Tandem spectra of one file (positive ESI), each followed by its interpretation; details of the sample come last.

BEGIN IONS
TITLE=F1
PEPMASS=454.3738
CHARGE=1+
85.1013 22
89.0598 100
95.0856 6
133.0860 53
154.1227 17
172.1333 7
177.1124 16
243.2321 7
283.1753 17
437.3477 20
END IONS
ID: [M+NH4]+ of C23H48O7; a weak lead is CCCCCCCCCCCOCCOCCOCCOCCOCCOCCO or something close to it. Class: Organooxygen compounds. Observed at 644 s.
Annotated peaks: m/z 85.1013 C6H13+; m/z 89.0598 C4H9O2+; m/z 95.0856 C7H11+; m/z 133.0860 C6H13O3+; m/z 154.1227 C9H16NO+; m/z 172.1333 C9H18NO2+; m/z 177.1124 C8H17O4+; m/z 243.2321 C15H31O2+; m/z 283.1753 C12H27O7+ (C11H25N lost); m/z 437.3477 C23H49O7+ (NH3 lost)
Candidates for C23H48O7 [M+NH4]+, with the chance of each: CCCCCCCCCCCOCCOCCOCCOCCOCCOCCO 64%; other 36%

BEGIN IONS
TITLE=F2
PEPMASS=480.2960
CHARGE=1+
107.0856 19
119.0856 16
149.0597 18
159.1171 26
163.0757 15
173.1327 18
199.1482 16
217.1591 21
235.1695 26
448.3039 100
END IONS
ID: Composition C26H42NO7+; not identified further. Observed at 598 s.
Annotated peaks: m/z 107.0856 C8H11+; m/z 119.0856 C9H11+; m/z 149.0597 C9H9O2+; m/z 159.1171 C12H15+; m/z 163.0757 C10H11O2+; m/z 173.1327 C13H17+; m/z 199.1482 C15H19+; m/z 217.1591 C15H21O+; m/z 235.1695 C15H23O2+

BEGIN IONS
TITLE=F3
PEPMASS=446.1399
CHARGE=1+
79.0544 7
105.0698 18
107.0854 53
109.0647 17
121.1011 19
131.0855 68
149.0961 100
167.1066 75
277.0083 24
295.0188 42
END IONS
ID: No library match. No confident formula. By mass alone: 149.0961 C10H13O+, 131.0855 C10H11+, 109.0647 C7H9O+, 107.0854 C8H11+, 105.0698 C8H9+, 79.0544 C6H7+. Observed at 583 s.

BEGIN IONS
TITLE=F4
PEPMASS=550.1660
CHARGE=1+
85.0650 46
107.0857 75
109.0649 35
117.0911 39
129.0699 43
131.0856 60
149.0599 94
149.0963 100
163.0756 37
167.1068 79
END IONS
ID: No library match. No confident formula. By mass alone: 167.1068 C10H15O2+, 149.0963 C10H13O+, 131.0856 C10H11+, 129.0699 C10H9+, 117.0911 C6H13O2+, 109.0649 C7H9O+, 107.0857 C8H11+, 85.0650 C5H9O+. Observed at 618 s.

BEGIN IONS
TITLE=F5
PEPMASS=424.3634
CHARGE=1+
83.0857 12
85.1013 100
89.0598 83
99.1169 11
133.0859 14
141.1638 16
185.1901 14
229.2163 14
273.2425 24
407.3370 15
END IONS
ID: [M+NH4]+ of C22H46O6; probably Laureth-5, CCCCCCCCCCCCOCCOCCOCCOCCOCCO or a near isomer. Class: Organooxygen compounds. Observed at 651 s.
Annotated peaks: m/z 83.0857 C6H11+; m/z 85.1013 C6H13+; m/z 99.1169 C7H15+; m/z 141.1638 C10H21+; m/z 185.1901 C12H25O+; m/z 229.2163 C14H29O2+ (C8H21NO4 lost); m/z 407.3370 C22H47O6+ (NH3 lost)

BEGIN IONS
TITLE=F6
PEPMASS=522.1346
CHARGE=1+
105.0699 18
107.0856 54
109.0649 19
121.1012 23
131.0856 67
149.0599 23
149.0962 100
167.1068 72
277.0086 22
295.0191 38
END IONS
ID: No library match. Candidate ion formulas, none certain: C18H30NNaO13P+ (100% of fragment height). By mass alone: 167.1068 C10H15O2+, 149.0962 C10H13O+, 131.0856 C10H11+, 109.0649 C7H9O+, 107.0856 C8H11+, 105.0699 C8H9+. Observed at 614 s.

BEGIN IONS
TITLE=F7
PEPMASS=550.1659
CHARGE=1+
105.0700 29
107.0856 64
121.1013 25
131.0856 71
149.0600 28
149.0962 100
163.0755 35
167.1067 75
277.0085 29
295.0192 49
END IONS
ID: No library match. No confident formula. By mass alone: 167.1067 C10H15O2+, 149.0962 C10H13O+, 131.0856 C10H11+, 107.0856 C8H11+, 105.0700 C8H9+. Observed at 627 s.

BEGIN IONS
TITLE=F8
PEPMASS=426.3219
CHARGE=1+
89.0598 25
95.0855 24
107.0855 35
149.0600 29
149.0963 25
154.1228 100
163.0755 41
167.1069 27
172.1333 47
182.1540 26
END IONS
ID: Ion formula probably C24H44NO5+. A better scan would help confirm this. Observed at 600 s.
Annotated peaks: m/z 95.0855 C7H11+; m/z 107.0855 C8H11+; m/z 149.0600 C9H9O2+; m/z 149.0963 C10H13O+; m/z 154.1228 C9H16NO+; m/z 163.0755 C10H11O2+; m/z 167.1069 C10H15O2+; m/z 172.1333 C9H18NO2+; m/z 182.1540 C11H20NO+

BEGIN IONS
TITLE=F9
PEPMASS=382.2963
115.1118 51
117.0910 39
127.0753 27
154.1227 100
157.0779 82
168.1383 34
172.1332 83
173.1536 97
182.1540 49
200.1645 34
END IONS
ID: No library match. Candidate ion formulas, none certain: C22H40NO4+ (89% of fragment height). By mass alone: 173.1536 C10H21O2+, 172.1332 C9H18NO2+, 168.1383 C10H18NO+, 154.1227 C9H16NO+, 127.0753 C7H11O2+, 117.0910 C6H13O2+, 115.1118 C7H15O+. Observed at 589 s.

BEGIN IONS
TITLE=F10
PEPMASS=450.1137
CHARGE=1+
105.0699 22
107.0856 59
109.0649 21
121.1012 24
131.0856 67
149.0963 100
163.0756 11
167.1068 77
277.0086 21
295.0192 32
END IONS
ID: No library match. Candidate ion formulas, none certain: C28H17FNO4+ (100% of fragment height). Top candidate: [M+H]+ of C28H16FNO4. By mass alone: 167.1068 C10H15O2+, 149.0963 C10H13O+, 131.0856 C10H11+, 109.0649 C7H9O+, 107.0856 C8H11+, 105.0699 C8H9+. Observed at 618 s.

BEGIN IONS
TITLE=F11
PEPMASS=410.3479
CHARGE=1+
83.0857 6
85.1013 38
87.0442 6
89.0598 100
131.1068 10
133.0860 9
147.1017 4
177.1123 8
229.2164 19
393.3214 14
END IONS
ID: [M+NH4]+ of C21H44O6; a weak lead is 2-[2-[2-[2-(2-undecoxyethoxy)ethoxy]ethoxy]ethoxy]ethanol, CCCCCCCCCCCOCCOCCOCCOCCOCCO or something close to it. Class: Organooxygen compounds. Observed at 638 s.
Annotated peaks: m/z 83.0857 C6H11+; m/z 85.1013 C6H13+; m/z 87.0442 C4H7O2+; m/z 131.1068 C7H15O2+; m/z 147.1017 C7H15O3+; m/z 393.3214 C21H45O6+ (NH3 lost)

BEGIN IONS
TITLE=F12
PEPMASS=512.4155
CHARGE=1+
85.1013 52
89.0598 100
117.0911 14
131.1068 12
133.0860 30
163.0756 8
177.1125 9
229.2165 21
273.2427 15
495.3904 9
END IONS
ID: [M+NH4]+ of C26H54O8; a weak lead is Dodecylheptaglycol, CCCCCCCCCCCCOCCOCCOCCOCCOCCOCCOCCO or something close to it. Class: Organooxygen compounds. Observed at 649 s.
Annotated peaks: m/z 85.1013 C6H13+; m/z 89.0598 C4H9O2+; m/z 117.0911 C6H13O2+; m/z 131.1068 C7H15O2+; m/z 133.0860 C6H13O3+; m/z 163.0756 C10H11O2+; m/z 177.1125 C8H17O4+; m/z 229.2165 C14H29O2+; m/z 273.2427 C16H33O3+; m/z 495.3904 C26H55O8+ (NH3 lost)

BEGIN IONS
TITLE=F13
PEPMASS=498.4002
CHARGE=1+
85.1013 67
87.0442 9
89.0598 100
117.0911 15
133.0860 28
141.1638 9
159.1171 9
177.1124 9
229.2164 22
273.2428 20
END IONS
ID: [M+NH4]+ of C25H52O8; a weak lead is CCCCCCCCCCCOCCOCCOCCOCCOCCOCCOCCO or something close to it. Class: Organooxygen compounds. Observed at 636 s.
Annotated peaks: m/z 85.1013 C6H13+; m/z 87.0442 C4H7O2+; m/z 89.0598 C4H9O2+; m/z 117.0911 C6H13O2+; m/z 133.0860 C6H13O3+; m/z 141.1638 C10H21+; m/z 159.1171 C12H15+; m/z 177.1124 C8H17O4+; m/z 229.2164 C14H29O2+; m/z 273.2428 C16H33O3+

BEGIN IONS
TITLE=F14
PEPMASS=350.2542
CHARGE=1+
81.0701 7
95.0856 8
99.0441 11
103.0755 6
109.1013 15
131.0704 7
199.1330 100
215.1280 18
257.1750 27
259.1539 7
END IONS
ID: Composition C17H36NO6+; not identified further. A better scan would help confirm this. Some main peaks are unassigned, so the spectrum may be mixed. Observed at 578 s.

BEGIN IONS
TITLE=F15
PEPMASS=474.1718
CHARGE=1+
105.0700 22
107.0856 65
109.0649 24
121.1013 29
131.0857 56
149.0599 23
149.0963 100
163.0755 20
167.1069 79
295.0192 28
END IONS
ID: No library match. No confident formula. By mass alone: 167.1069 C10H15O2+, 149.0963 C10H13O+, 131.0857 C10H11+, 109.0649 C7H9O+, 107.0856 C8H11+, 105.0700 C8H9+. Observed at 622 s.

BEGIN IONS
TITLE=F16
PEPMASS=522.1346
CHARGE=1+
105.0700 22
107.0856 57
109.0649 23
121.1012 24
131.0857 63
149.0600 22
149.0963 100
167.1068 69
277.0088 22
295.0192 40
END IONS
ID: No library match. No confident formula. By mass alone: 167.1068 C10H15O2+, 149.0963 C10H13O+, 131.0857 C10H11+, 109.0649 C7H9O+, 107.0856 C8H11+, 105.0700 C8H9+. Observed at 629 s.

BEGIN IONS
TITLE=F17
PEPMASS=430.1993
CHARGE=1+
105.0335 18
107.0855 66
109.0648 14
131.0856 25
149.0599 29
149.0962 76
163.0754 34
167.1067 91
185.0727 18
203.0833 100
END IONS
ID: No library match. Candidate ion formulas, none certain: C20H33NO7P+ (100% of fragment height). By mass alone: 167.1067 C10H15O2+, 149.0962 C10H13O+, 131.0856 C10H11+, 109.0648 C7H9O+, 107.0855 C8H11+. Observed at 613 s.

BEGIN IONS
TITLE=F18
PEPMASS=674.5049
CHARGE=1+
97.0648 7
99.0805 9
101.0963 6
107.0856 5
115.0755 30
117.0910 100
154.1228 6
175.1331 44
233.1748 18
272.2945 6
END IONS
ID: Tentatively PPG (11), CC(O)COC(C)COC(C)COC(C)COC(C)COC(C)COC(C)COC(C)COC(C)COC(C)COC(C)CO (C33H68O12, [M+NH4]+). Class: Organooxygen compounds. Observed at 585 s.
Annotated peaks: m/z 97.0648 C6H9O+; m/z 99.0805 C6H11O+; m/z 101.0963 C6H13O+; m/z 107.0856 C8H11+; m/z 115.0755 C6H11O2+; m/z 117.0910 C6H13O2+; m/z 154.1228 C9H16NO+; m/z 175.1331 C9H19O3+; m/z 233.1748 C12H25O4+; m/z 272.2945 C17H38NO+
Candidates for C33H68O12 [M+NH4]+, with the chance of each: PPG (11), CC(O)COC(C)COC(C)COC(C)COC(C)COC(C)COC(C)COC(C)COC(C)COC(C)COC(C)CO 68%; other 32%

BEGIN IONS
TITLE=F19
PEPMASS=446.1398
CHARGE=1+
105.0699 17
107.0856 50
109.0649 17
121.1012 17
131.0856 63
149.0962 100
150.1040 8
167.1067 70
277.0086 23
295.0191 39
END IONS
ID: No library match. No confident formula. By mass alone: 167.1067 C10H15O2+, 149.0962 C10H13O+, 131.0856 C10H11+, 109.0649 C7H9O+, 107.0856 C8H11+, 105.0699 C8H9+. Observed at 564 s.

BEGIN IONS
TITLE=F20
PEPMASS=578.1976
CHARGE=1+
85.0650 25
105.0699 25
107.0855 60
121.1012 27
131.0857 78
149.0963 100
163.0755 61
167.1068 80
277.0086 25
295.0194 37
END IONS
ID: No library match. Candidate ion formulas, none certain: C26H32N3O12+ (100% of fragment height). By mass alone: 167.1068 C10H15O2+, 149.0963 C10H13O+, 131.0857 C10H11+, 107.0855 C8H11+, 105.0699 C8H9+, 85.0650 C5H9O+. Observed at 650 s.

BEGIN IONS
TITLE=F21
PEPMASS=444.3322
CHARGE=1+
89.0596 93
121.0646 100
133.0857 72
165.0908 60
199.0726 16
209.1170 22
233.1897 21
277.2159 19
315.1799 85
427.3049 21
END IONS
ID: [M+NH4]+ of C24H42O6, probably CC(C)(C)CC(C)(C)c1ccc(OCCOCCOCCOCCOCCO)cc1. Class: Benzene and substituted derivatives. Observed at 629 s.
Annotated peaks: m/z 121.0646 C8H9O+; m/z 165.0908 C10H13O2+; m/z 209.1170 C12H17O3+; m/z 233.1897 C16H25O+; m/z 315.1799 C16H27O6+ (C8H19N lost); m/z 427.3049 C24H43O6+ (NH3 lost)
Candidates for C24H42O6 [M+NH4]+, with the chance of each: CC(C)(C)CC(C)(C)c1ccc(OCCOCCOCCOCCOCCO)cc1 76%; other 24%

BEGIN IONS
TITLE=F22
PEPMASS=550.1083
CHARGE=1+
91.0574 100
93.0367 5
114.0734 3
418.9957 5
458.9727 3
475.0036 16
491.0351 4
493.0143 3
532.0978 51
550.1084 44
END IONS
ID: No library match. Candidate ion formulas, none certain: C17H28NO17S+ (70% of fragment height). Mass differences fit H2O to 532.0978. Observed at 595 s.

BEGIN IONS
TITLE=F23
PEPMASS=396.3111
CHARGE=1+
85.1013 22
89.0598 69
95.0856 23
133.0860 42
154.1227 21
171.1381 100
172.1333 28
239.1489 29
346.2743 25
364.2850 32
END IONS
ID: Ion formula probably C23H42NO4+. Observed at 619 s.
Annotated peaks: m/z 85.1013 C6H13+; m/z 95.0856 C7H11+; m/z 154.1227 C9H16NO+; m/z 171.1381 C10H19O2+; m/z 172.1333 C9H18NO2+; m/z 346.2743 C22H36NO2+ (CH6O2 lost); m/z 364.2850 C22H38NO3+ (CH4O lost)

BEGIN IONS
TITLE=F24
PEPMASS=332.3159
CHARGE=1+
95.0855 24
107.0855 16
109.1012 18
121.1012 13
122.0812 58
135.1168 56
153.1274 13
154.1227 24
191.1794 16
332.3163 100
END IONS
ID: Ion formula probably C19H42NO3+. A better scan would help confirm this. Observed at 582 s.
Annotated peaks: m/z 95.0855 C7H11+; m/z 107.0855 C8H11+; m/z 109.1012 C8H13+; m/z 122.0812 C4H12NO3+; m/z 135.1168 C10H15+ (C9H27NO3 lost); m/z 153.1274 C10H17O+ (C9H25NO2 lost); m/z 154.1227 C9H16NO+ (C10H26O2 lost); m/z 332.3163 C19H42NO3+ (precursor)

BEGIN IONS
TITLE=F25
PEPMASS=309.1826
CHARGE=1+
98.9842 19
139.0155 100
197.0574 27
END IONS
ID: Ion formula probably C14H30O5P+. Observed at 601 s.
Annotated peaks: m/z 98.9842 H4O4P+; m/z 139.0155 C3H8O4P+ (C11H22O lost); m/z 197.0574 C6H14O5P+ (C8H16 lost)

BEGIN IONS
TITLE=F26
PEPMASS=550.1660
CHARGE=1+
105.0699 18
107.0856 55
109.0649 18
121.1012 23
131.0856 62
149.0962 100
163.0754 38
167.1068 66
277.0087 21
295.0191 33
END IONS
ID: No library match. Candidate ion formulas, none certain: C20H34NNaO13P+ (100% of fragment height). By mass alone: 167.1068 C10H15O2+, 149.0962 C10H13O+, 131.0856 C10H11+, 109.0649 C7H9O+, 107.0856 C8H11+, 105.0699 C8H9+. Observed at 640 s.

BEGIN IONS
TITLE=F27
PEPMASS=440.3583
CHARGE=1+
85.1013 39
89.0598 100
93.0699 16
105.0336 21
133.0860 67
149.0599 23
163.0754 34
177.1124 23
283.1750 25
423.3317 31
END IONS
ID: C22H50NO7+; most likely C22H46O7 as [M+NH4]+. No structure assigned. Observed at 616 s.
Annotated peaks: m/z 85.1013 C6H13+; m/z 89.0598 C4H9O2+; m/z 93.0699 C7H9+; m/z 105.0336 C7H5O+; m/z 133.0860 C6H13O3+; m/z 149.0599 C9H9O2+; m/z 163.0754 C10H11O2+; m/z 177.1124 C8H17O4+; m/z 283.1750 C12H27O7+ (C10H23N lost); m/z 423.3317 C22H47O7+ (NH3 lost)
Candidates for C22H46O7 [M+NH4]+, with the chance of each: CCCCCCCCCCOCCOCCOCCOCCOCCOCCO 38%; CCCCCC(CCC)COCCOCCOCCOCCOCCOCCO 3%; other 59%

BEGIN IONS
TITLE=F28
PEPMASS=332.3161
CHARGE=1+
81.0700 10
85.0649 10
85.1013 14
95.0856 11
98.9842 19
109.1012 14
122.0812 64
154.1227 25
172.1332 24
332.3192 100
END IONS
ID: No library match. Candidate ion formulas, none certain: C19H42NO3+ (90% of fragment height). Under C19H42NO3+: fragment formulas: 172.1332 C9H18NO2+, 154.1227 C9H16NO+, 122.0812 C4H12NO3+, 109.1012 C8H13+, 95.0856 C7H11+, 85.1013 C6H13+, 85.0649 C5H9O+, 81.0700 C6H9+. Observed at 575 s.

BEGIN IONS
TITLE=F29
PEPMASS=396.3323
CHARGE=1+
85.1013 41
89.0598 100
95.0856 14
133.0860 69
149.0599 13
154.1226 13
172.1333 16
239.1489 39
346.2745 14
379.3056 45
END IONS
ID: [M+NH4]+ of C20H42O6; a weak lead is 2-[2-[2-[2-(2-decoxyethoxy)ethoxy]ethoxy]ethoxy]ethanol, CCCCCCCCCCOCCOCCOCCOCCOCCO or something close to it. Class: Organooxygen compounds. A better scan would help confirm this. Observed at 616 s.
Annotated peaks: m/z 85.1013 C6H13+; m/z 89.0598 C4H9O2+; m/z 95.0856 C7H11+; m/z 133.0860 C6H13O3+; m/z 154.1226 C9H16NO+; m/z 172.1333 C9H18NO2+; m/z 239.1489 C10H23O6+ (C10H23N lost); m/z 379.3056 C20H43O6+ (NH3 lost)
Candidates for C20H42O6 [M+NH4]+, with the chance of each: 2-[2-[2-[2-(2-decoxyethoxy)ethoxy]ethoxy]ethoxy]ethanol, CCCCCCCCCCOCCOCCOCCOCCOCCO 52%; CCCCC(C)CCCCOCCOCCOCCOCCOCCO 6%; CCCCCC(CCC)COCCOCCOCCOCCOCCO 4%; other 38%

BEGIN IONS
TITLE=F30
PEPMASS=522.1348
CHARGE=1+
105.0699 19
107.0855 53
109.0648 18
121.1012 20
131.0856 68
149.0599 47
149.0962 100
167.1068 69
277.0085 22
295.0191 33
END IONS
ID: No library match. Candidate ion formulas, none certain: C22H24N3O12+ (98% of fragment height). By mass alone: 167.1068 C10H15O2+, 149.0962 C10H13O+, 131.0856 C10H11+, 109.0648 C7H9O+, 107.0855 C8H11+, 105.0699 C8H9+. Observed at 623 s.

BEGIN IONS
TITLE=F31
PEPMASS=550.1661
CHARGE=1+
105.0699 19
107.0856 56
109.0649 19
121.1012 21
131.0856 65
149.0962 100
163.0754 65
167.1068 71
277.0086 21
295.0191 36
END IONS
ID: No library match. Candidate ion formulas, none certain: C20H34NNaO13P+ (100% of fragment height); C24H28N3O12+ (100% of fragment height). By mass alone: 167.1068 C10H15O2+, 149.0962 C10H13O+, 131.0856 C10H11+, 109.0649 C7H9O+, 107.0856 C8H11+, 105.0699 C8H9+. Observed at 649 s.

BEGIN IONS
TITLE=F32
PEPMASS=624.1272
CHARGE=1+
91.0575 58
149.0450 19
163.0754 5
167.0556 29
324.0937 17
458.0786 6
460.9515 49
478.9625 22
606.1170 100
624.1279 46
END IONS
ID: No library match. No confident formula. Mass differences fit H2O to 606.1170. By mass alone: 149.0450 C5H9O5+. Observed at 616 s.

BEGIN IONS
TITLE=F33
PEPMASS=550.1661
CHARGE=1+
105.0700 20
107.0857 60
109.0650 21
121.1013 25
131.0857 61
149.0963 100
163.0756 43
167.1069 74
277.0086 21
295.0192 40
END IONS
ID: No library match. No confident formula. By mass alone: 167.1069 C10H15O2+, 149.0963 C10H13O+, 131.0857 C10H11+, 109.0650 C7H9O+, 107.0857 C8H11+, 105.0700 C8H9+. Observed at 655 s.

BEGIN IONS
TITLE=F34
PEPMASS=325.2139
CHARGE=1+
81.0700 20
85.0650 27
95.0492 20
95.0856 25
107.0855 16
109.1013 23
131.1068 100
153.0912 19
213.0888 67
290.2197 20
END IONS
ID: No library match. Candidate ion formulas, none certain: C15H34O5P+ (79% of fragment height). By mass alone: 153.0912 C9H13O2+, 131.1068 C7H15O2+, 109.1013 C8H13+, 107.0855 C8H11+, 95.0856 C7H11+, 95.0492 C6H7O+, 85.0650 C5H9O+, 81.0700 C6H9+. Observed at 615 s.

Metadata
Source given for the study: environmental samples
Acquired on: Q Exactive
Study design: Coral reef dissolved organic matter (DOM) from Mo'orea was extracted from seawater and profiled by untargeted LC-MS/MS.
Setting: coral reef, Mo'orea
Method: Q Exactive LC-MS/MS, PPL extract
Material: seawater DOM (PPL extract)
Data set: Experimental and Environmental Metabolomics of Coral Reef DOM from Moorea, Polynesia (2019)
